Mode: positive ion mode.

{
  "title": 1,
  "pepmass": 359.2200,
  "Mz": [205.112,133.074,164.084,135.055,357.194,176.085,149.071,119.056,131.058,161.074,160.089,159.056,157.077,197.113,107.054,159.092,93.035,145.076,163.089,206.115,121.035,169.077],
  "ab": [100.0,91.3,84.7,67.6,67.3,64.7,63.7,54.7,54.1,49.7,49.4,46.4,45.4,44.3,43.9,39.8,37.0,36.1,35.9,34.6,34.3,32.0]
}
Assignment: No formula scored well. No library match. Retention 0.6 min.

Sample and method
Species: Sarcophyton glaucum
Acquired on: maXis
Extract: dichloromethane-methanol (1:1)
Setting: marine, 5-30 m depth
Material: soft coral, dried
Method: C18 reverse phase, ESI positive, maXis
Study: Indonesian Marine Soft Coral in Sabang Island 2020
